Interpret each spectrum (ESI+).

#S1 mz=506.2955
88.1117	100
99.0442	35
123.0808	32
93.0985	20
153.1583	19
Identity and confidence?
By mass alone: 99.0442 C5H7O2+, 88.1117 C5H14N+. The spectrum may be mixed. RT = 37 s Collision energy 30.

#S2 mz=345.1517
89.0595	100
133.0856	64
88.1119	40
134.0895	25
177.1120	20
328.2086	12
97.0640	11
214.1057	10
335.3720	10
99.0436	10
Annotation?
Best ion formula, uncertain: C14H26NaO8+. This spectrum alone may not be enough to confirm it. The spectrum may be mixed. RT = 38 s Collision energy 30.

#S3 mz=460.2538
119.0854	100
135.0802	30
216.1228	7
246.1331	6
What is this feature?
By mass alone: 135.0802 C9H11O+, 119.0854 C9H11+. Tentative formulas, best first: C22H38NO9+, score 0.88. The spectrum may be mixed. RT = 40 s Collision energy 30.

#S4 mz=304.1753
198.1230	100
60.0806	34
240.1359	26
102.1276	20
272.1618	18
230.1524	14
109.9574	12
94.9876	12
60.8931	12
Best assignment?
Best ion formula, uncertain: C14H26NO6+. This ion alone may not settle the call. Some main peaks are unassigned, so the spectrum may be mixed. The spectrum may be mixed. RT = 40 s Collision energy 30.

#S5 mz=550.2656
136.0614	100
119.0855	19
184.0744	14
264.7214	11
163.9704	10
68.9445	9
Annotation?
By mass alone: 136.0614 C5H6N5+, 119.0855 C9H11+. RT = 41 s Collision energy 30.

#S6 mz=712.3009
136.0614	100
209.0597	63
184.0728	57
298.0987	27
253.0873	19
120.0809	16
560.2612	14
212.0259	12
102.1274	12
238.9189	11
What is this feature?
By mass alone: 136.0614 C5H6N5+, 120.0809 C8H10N+, 102.1274 C6H16N+. RT = 41 s Collision energy 30.

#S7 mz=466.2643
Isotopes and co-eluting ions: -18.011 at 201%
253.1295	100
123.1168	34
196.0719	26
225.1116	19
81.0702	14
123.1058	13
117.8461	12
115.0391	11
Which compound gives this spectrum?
By mass alone: 123.1168 C9H15+, 115.0391 C5H7O3+. RT = 41 s Collision energy 30.

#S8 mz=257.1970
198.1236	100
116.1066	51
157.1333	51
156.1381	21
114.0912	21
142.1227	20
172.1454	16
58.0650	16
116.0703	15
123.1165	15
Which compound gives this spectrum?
Neutral losses: C3H9N to 198.1236. By mass alone: 157.1333 C8H17N2O+, 156.1381 C9H18NO+, 142.1227 C8H16NO+, 123.1165 C9H15+, 116.1066 C6H14NO+, 116.0703 C5H10NO2+, 114.0912 C6H12NO+, 58.0650 C3H8N+. The spectrum may be mixed. RT = 41 s Collision energy 30.

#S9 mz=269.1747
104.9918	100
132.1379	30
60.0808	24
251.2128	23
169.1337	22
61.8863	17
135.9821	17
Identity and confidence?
Best ion formula, uncertain: C15H25O4+. A better scan would help confirm this. The spectrum may be mixed. RT = 41 s Collision energy 30.

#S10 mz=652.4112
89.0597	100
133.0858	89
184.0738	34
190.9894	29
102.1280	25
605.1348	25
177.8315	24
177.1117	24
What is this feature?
By mass alone: 133.0858 C6H13O3+, 102.1280 C6H16N+, 89.0597 C4H9O2+. RT = 42 s Collision energy 30.

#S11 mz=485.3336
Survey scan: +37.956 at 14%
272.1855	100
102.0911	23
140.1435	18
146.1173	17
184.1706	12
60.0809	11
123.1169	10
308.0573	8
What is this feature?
By mass alone: 146.1173 C7H16NO2+, 140.1435 C9H18N+, 123.1169 C9H15+, 102.0911 C5H12NO+, 60.0809 C3H10N+. Tentative formulas, best first: C24H45N4O6+, score 0.39. RT = 42 s Collision energy 30.

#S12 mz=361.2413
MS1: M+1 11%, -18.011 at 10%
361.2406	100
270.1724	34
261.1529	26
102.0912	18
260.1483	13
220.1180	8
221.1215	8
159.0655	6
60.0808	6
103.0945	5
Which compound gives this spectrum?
Ion formula C18H34NO6+; adduct and structure open. The selected precursor is its M+1 isotope peak. RT = 42 s Collision energy 30.

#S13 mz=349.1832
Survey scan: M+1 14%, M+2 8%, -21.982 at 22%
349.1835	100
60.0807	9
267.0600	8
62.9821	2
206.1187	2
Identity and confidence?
Ion formula C14H30NaO8+; adduct and structure open. This ion alone may not settle the call. RT = 43 s Collision energy 30.

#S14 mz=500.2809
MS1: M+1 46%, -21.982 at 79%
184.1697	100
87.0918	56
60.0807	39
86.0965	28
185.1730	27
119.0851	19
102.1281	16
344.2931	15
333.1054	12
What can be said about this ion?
By mass alone: 119.0851 C9H11+, 87.0918 C4H11N2+, 86.0965 C5H12N+, 60.0807 C3H10N+. RT = 43 s Collision energy 30.

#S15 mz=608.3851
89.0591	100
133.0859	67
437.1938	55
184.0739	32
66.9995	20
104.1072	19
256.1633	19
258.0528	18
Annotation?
By mass alone: 133.0859 C6H13O3+, 104.1072 C5H14NO+, 89.0591 C4H9O2+. RT = 43 s Collision energy 30.

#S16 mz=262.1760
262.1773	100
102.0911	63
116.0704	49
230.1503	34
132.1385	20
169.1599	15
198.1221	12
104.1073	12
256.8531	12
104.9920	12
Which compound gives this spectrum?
Neutral losses: CH4O to 230.1503. By mass alone: 116.0704 C5H10NO2+, 102.0911 C5H12NO+. The spectrum may be mixed. RT = 43 s Collision energy 30.

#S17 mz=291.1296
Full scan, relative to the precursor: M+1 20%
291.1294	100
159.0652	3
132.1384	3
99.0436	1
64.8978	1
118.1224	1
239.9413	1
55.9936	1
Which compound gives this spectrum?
By mass alone: 159.0652 C7H11O4+, 118.1224 C6H16NO+, 99.0436 C5H7O2+. Tentative formulas, best first: C10H19N4O6+, score 0.82. Top candidate: [M+H]+ of C10H18N4O6. RT = 43 s Collision energy 30.

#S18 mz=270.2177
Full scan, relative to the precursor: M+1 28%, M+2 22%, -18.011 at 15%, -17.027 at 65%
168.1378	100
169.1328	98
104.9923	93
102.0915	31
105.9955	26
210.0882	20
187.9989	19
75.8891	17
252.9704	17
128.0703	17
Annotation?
By mass alone: 169.1328 C9H17N2O+, 168.1378 C10H18NO+, 128.0703 C6H10NO2+, 102.0915 C5H12NO+. RT = 43 s Collision energy 30.

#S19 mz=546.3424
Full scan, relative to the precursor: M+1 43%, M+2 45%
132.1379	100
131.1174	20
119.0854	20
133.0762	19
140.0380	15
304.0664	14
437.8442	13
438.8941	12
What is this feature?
By mass alone: 133.0762 C8H9N2+, 132.1379 C7H18NO+, 131.1174 C6H15N2O+, 119.0854 C9H11+. RT = 43 s Collision energy 30.

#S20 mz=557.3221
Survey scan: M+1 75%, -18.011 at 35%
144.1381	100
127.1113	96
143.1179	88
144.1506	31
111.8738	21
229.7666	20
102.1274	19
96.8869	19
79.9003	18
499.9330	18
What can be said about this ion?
By mass alone: 144.1381 C8H18NO+, 143.1179 C7H15N2O+, 127.1113 C8H15O+, 102.1274 C6H16N+. RT = 43 s Collision energy 30.

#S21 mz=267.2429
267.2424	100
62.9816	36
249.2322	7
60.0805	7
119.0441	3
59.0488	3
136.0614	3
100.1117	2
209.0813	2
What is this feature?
By mass alone: 100.1117 C6H14N+, 60.0805 C3H10N+, 59.0488 C3H7O+. The spectrum may be mixed. RT = 44 s Collision energy 30.

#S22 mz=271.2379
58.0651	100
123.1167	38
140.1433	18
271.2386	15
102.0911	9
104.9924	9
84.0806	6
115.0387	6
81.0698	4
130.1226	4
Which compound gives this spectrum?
C15H31N2O2+; most likely C15H30N2O2 as [M+H]+. No structure assigned. The spectrum may be mixed. RT = 44 s Collision energy 30.

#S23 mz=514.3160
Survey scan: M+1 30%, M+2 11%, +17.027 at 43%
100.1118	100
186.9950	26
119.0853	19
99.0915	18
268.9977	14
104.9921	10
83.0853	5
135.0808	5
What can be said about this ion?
Best ion formula, uncertain: C30H44NO6+. A better scan would help confirm this. RT = 44 s Collision energy 30.

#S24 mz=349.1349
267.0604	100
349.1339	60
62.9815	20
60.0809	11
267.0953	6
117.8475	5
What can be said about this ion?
By mass alone: 60.0809 C3H10N+. The spectrum may be mixed. RT = 44 s Collision energy 30.

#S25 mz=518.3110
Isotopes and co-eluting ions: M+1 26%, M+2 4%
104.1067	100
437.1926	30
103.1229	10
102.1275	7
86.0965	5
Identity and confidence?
By mass alone: 104.1067 C5H14NO+, 103.1229 C5H15N2+, 102.1275 C6H16N+. RT = 44 s Collision energy 30.

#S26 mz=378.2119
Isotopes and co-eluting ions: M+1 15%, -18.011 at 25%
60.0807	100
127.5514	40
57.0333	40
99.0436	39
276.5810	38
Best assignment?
Best ion formula, uncertain: C17H32NO8+. RT = 44 s Collision energy 30.

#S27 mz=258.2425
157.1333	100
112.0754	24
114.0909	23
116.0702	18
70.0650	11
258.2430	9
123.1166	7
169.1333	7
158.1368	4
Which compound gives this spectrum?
By mass alone: 116.0702 C5H10NO2+, 114.0909 C6H12NO+, 70.0650 C4H8N+. The spectrum may be mixed. RT = 44 s Collision energy 30.

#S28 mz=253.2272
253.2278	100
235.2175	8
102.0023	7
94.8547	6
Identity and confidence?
Ion formula C15H29N2O+; adduct and structure open. A better scan would help confirm this. The spectrum may be mixed. RT = 44 s Collision energy 30.

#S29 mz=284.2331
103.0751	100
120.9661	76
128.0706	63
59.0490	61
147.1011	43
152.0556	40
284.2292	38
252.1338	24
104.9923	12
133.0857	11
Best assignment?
By mass alone: 128.0706 C6H10NO2+, 103.0751 C5H11O2+, 59.0490 C3H7O+. The spectrum may be mixed. RT = 44 s Collision energy 30.

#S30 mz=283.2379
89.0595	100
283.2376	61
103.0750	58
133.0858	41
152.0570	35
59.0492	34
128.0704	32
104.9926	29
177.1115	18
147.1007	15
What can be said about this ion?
Best ion formula, uncertain: C16H31N2O2+. This ion alone may not settle the call. The spectrum may be mixed. RT = 45 s Collision energy 30.

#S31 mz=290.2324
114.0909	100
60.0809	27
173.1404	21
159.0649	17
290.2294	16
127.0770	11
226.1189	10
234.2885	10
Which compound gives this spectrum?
Best ion formula, uncertain: C15H32NO4+. This ion alone may not settle the call. The spectrum may be mixed. RT = 45 s Collision energy 30.

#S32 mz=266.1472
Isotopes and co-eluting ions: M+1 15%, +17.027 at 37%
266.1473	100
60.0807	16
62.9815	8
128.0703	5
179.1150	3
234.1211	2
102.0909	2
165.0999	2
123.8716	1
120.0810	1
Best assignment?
Neutral losses: CH4O to 234.1211. By mass alone: 128.0703 C6H10NO2+, 102.0909 C5H12NO+, 60.0807 C3H10N+. RT = 45 s Collision energy 30.

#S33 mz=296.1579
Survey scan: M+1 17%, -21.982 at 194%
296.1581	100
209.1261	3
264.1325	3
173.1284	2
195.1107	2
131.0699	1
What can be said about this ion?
Neutral losses: CH4O to 264.1325. Best ion formula, uncertain: C12H23N3NaO4+. RT = 45 s Collision energy 30.

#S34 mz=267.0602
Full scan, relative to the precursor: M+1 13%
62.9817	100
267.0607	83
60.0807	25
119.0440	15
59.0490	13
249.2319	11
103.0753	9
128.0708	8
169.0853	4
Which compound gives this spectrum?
By mass alone: 128.0708 C6H10NO2+, 103.0753 C5H11O2+, 60.0807 C3H10N+, 59.0490 C3H7O+. RT = 45 s Collision energy 30.

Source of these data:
Mass spectrometer: Thermo Orbitrap ID-X Tribrid
Sample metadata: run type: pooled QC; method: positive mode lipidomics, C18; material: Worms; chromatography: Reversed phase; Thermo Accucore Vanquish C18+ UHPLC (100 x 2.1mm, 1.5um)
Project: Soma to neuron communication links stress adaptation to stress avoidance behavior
